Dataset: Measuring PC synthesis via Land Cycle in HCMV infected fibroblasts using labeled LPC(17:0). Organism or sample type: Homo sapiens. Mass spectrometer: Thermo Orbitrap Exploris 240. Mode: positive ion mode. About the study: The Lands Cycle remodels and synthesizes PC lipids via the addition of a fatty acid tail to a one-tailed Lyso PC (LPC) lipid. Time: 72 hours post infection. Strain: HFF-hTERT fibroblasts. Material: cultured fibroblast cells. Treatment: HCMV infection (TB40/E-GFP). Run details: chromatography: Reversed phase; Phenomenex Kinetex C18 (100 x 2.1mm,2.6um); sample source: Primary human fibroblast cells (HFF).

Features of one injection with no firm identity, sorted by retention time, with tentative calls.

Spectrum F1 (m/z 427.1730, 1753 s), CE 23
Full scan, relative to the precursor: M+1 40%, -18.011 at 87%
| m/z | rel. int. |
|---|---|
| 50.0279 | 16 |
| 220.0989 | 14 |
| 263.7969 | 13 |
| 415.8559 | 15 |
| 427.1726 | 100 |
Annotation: Tentative composition C22H28NaO7+. This ion alone may not settle the call.

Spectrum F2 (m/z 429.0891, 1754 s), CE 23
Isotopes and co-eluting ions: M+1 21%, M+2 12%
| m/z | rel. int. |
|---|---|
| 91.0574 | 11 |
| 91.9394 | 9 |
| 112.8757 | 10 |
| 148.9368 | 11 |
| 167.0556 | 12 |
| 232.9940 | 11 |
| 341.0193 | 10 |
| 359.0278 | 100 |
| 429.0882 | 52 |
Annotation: Reads as siloxane background ion. Estimated probability 0.95.

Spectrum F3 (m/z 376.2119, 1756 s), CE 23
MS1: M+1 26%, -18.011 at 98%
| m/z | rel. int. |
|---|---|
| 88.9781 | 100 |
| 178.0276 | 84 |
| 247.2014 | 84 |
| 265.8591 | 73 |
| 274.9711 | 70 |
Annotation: Tentative composition C21H30NO5+. This ion alone may not settle the call. Much of the strong signal is not assigned to this ion.

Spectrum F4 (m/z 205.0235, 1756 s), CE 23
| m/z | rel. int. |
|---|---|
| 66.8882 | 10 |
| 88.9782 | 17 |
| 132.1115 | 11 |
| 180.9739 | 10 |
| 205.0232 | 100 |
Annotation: Reads as inorganic or metal-containing ion. Estimated probability 0.65. The spectrum may be mixed.

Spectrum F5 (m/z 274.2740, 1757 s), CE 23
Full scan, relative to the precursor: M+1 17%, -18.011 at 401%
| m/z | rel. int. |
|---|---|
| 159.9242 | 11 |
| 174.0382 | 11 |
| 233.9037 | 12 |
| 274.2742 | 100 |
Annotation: Tentative composition C16H36NO2+.

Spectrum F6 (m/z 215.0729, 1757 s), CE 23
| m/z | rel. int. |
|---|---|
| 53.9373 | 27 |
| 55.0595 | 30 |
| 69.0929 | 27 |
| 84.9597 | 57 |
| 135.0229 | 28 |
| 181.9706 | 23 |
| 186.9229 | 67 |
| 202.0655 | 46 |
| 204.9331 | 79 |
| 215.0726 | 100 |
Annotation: Reads as inorganic or metal-containing ion. A better scan would help confirm this. Estimated probability 0.78. The spectrum may be mixed.

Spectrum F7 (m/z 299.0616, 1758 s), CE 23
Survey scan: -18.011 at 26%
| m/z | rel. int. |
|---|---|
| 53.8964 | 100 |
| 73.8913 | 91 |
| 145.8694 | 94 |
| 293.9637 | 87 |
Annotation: Reads as inorganic or metal-containing ion. Estimated probability 0.65.

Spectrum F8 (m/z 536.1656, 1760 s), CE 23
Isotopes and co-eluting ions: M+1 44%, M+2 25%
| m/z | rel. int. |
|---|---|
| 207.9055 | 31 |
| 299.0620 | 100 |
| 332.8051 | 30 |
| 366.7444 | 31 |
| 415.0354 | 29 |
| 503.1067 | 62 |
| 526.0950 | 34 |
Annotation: Reads as siloxane background ion. A better scan would help confirm this. Estimated probability 0.93.
